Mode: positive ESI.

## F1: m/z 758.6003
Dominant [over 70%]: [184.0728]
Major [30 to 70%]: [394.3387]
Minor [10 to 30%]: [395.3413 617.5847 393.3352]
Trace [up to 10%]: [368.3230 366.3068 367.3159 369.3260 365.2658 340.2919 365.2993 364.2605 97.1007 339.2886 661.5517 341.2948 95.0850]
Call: Tentative composition C43H85NO7P+. Likely class: Glycerophospholipids. Retention 3674 s.
Peak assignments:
  m/z 184.0728 C5H15NO4P+
  m/z 364.2605 C18H39NO4P+
  m/z 365.2658 C22H37O4+
  m/z 393.3352 C25H45O3+
  m/z 617.5847 C41H77O3+

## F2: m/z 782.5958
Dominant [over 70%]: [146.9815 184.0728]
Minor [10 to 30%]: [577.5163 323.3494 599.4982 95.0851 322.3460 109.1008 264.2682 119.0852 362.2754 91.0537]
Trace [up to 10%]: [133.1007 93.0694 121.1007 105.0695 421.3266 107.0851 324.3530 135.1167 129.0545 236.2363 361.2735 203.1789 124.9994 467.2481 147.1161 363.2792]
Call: By mass alone: 135.1167 C10H15+, 133.1007 C10H13+, 129.0545 C6H9O3+, 121.1007 C9H13+, 119.0852 C9H11+, 109.1008 C8H13+, 107.0851 C8H11+, 105.0695 C8H9+, 95.0851 C7H11+, 93.0694 C7H9+, 91.0537 C7H7+. Formula: undetermined. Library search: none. Retention 3670 s.

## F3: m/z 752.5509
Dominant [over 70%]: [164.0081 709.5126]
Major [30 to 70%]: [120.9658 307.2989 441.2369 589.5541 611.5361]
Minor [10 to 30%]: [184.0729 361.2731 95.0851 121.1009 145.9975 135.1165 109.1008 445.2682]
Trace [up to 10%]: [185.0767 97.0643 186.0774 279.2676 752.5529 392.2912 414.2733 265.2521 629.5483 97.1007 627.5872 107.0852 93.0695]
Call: Tentative composition C41H80NNaO7P+. Another ion of the same compound would help confirm this. Retention 3662 s.
Peak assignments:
  m/z 93.0695 C7H9+
  m/z 95.0851 C7H11+
  m/z 97.0643 C6H9O+
  m/z 97.1007 C7H13+
  m/z 107.0852 C8H11+
  m/z 109.1008 C8H13+
  m/z 121.1009 C9H13+
  m/z 135.1165 C10H15+
  m/z 145.9975 C2H6NNaO3P+
  m/z 164.0081 C2H8NNaO4P+
  m/z 265.2521 C18H33O+
  m/z 279.2676 C19H35O+
  m/z 307.2989 C21H39O+
  m/z 361.2731 C23H37O3+
  m/z 414.2733 C20H42NNaO4P+
  m/z 441.2369 C21H39NaO6P+
  m/z 611.5361 C39H72NaO3+
  m/z 629.5483 C39H74NaO4+
  m/z 709.5126 C39H75NaO7P+ (C2H5N lost)
  m/z 752.5529 C41H80NNaO7P+ precursor

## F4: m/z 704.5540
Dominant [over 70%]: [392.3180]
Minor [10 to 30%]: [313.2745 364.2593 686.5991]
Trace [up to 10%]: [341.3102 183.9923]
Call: Tentative composition C39H79NO7P+. A better scan would help confirm this. Some main peaks are unassigned, so the spectrum may be mixed. Retention 3644 s.

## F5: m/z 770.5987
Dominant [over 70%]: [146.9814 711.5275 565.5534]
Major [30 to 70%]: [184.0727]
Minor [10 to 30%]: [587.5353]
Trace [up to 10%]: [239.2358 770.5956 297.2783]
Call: Tentative composition C42H86NNaO7P+. Likely class: Glycerophospholipids. Retention 3648 s.
Peak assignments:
  m/z 146.9814 C2H5NaO4P+
  m/z 239.2358 C16H31O+
  m/z 565.5534 C37H73O3+
  m/z 711.5275 C39H77NaO7P+ (C3H9N lost)
  m/z 770.5956 C42H86NNaO7P+ precursor

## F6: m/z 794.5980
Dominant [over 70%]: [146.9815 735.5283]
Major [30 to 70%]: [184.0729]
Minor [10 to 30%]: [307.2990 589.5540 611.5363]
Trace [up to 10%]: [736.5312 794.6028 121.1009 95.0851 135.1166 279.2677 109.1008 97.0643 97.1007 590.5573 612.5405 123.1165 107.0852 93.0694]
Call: A weak lead: PC O-36:2, C44H86NO7P, [M+Na]+. Retention 3637 s.
Peak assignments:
  m/z 95.0851 C7H11+
  m/z 109.1008 C8H13+
  m/z 121.1009 C9H13+
  m/z 135.1166 C10H15+
  m/z 146.9815 C2H5NaO4P+
  m/z 279.2677 C19H35O+
  m/z 307.2990 C21H39O+
  m/z 735.5283 C41H77NaO7P+ (C3H9N lost)
  m/z 794.6028 C44H86NNaO7P+ precursor

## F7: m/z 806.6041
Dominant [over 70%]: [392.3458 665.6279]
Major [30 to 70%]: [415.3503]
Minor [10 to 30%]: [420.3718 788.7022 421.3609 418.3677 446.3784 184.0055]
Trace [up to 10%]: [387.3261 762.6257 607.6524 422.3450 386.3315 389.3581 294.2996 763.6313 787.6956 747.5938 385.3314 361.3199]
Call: Tentative composition C47H85NO7P+. A better scan would help confirm this. Retention 3655 s.

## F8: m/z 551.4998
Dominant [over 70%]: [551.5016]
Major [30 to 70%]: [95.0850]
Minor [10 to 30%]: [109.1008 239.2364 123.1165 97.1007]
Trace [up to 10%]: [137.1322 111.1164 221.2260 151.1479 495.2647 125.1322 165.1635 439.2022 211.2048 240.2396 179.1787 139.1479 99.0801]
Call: Ion formula C35H67O4+; adduct and structure open. Likely class: Glycerolipids. Retention 3669 s.
Peak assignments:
  m/z 95.0850 C7H11+
  m/z 97.1007 C7H13+
  m/z 109.1008 C8H13+
  m/z 111.1164 C8H15+
  m/z 123.1165 C9H15+
  m/z 125.1322 C9H17+
  m/z 137.1322 C10H17+
  m/z 151.1479 C11H19+
  m/z 165.1635 C12H21+
  m/z 221.2260 C16H29+
  m/z 239.2364 C16H31O+
  m/z 551.5016 C35H67O4+ precursor

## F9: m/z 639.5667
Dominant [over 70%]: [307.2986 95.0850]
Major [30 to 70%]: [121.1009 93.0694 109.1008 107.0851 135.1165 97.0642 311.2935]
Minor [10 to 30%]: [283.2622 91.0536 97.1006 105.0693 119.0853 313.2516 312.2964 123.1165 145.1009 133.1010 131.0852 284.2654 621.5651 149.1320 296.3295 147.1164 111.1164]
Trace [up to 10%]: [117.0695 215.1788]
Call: Tentative composition C43H75O3+. Retention 3622 s.
Peak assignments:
  m/z 91.0536 C7H7+
  m/z 93.0694 C7H9+
  m/z 95.0850 C7H11+
  m/z 97.0642 C6H9O+
  m/z 97.1006 C7H13+
  m/z 105.0693 C8H9+
  m/z 107.0851 C8H11+
  m/z 109.1008 C8H13+
  m/z 111.1164 C8H15+
  m/z 117.0695 C9H9+
  m/z 119.0853 C9H11+
  m/z 121.1009 C9H13+
  m/z 123.1165 C9H15+
  m/z 131.0852 C10H11+
  m/z 133.1010 C10H13+
  m/z 135.1165 C10H15+
  m/z 145.1009 C11H13+
  m/z 147.1164 C11H15+
  m/z 149.1320 C11H17+
  m/z 215.1788 C16H23+
  m/z 283.2622 C18H35O2+
  m/z 307.2986 C21H39O+
  m/z 311.2935 C20H39O2+
  m/z 313.2516 C22H33O+

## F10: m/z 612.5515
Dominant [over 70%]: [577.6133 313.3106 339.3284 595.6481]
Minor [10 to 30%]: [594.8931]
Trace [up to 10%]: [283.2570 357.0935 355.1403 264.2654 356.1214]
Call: Tentative composition C37H74NO5+. Some main peaks are unassigned, so the spectrum may be mixed. Retention 3678 s.

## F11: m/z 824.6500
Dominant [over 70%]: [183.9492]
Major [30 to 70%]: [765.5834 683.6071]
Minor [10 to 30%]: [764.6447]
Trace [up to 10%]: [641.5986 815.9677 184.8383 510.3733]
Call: Tentative composition C48H91NO7P+. A better scan would help confirm this. Retention 3664 s.

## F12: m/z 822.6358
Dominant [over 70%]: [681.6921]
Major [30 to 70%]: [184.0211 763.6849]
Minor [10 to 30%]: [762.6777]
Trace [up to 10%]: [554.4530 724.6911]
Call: Ion formula C48H89NO7P+; adduct and structure open. A better scan would help confirm this. Retention 3643 s.

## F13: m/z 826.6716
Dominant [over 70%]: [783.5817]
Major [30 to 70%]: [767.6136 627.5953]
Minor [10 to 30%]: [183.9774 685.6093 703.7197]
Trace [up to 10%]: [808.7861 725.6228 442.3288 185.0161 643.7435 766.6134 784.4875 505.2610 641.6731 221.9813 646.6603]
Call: Tentative composition C48H92NO9+. A better scan would help confirm this. Some main peaks are unassigned, so the spectrum may be mixed. Retention 3632 s.

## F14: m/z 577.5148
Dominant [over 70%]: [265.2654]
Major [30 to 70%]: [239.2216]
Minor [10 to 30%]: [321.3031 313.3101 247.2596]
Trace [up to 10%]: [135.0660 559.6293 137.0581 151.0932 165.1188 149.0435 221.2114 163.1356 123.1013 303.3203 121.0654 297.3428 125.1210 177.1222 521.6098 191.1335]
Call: Ion formula C37H69O4+; adduct and structure open. A better scan would help confirm this. Retention 3679 s.

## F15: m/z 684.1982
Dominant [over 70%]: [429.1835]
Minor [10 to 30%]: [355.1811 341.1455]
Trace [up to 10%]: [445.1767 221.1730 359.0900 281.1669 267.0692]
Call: Likely siloxane background ion. A better scan would help confirm this. Retention 3680 s.

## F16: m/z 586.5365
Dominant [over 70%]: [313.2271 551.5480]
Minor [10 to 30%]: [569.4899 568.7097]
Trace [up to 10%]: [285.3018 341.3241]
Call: Ion formula C35H72NO5+; adduct and structure open. A better scan would help confirm this. Some main peaks are unassigned, so the spectrum may be mixed. Retention 3669 s.

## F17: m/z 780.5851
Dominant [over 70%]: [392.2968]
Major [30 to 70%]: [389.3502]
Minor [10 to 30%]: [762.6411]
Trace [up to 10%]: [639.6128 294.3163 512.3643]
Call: Tentative composition C45H83NO7P+. A better scan would help confirm this. Retention 3631 s.

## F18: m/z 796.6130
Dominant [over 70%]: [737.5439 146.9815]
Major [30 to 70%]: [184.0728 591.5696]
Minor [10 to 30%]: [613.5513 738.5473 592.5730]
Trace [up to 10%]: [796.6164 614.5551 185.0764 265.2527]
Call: Tentative composition C44H88NNaO7P+. Likely class: Glycerophospholipids. Retention 3657 s.
Peak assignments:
  m/z 146.9815 C2H5NaO4P+
  m/z 737.5439 C41H79NaO7P+ (C3H9N lost)
  m/z 796.6164 C44H88NNaO7P+ precursor

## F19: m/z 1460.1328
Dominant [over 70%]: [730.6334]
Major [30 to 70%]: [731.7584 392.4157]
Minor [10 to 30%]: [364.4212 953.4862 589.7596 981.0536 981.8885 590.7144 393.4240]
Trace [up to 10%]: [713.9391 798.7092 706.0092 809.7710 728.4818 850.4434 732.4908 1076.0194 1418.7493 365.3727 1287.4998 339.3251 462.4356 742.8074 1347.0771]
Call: Tentative composition C82H161N2O14P2+. Another ion of the same compound would help confirm this. Some main peaks are unassigned, so the spectrum may be mixed. Retention 3635 s.

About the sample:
Organism: Homo sapiens
Mass spectrometer: LTQ Orbitrap Velos
This injection: treatment: MERS-CoV delta35 mutant infection; method: lipidomics, positive mode; material: Calu-3 2B4 cells; time: 0 hours
Dataset: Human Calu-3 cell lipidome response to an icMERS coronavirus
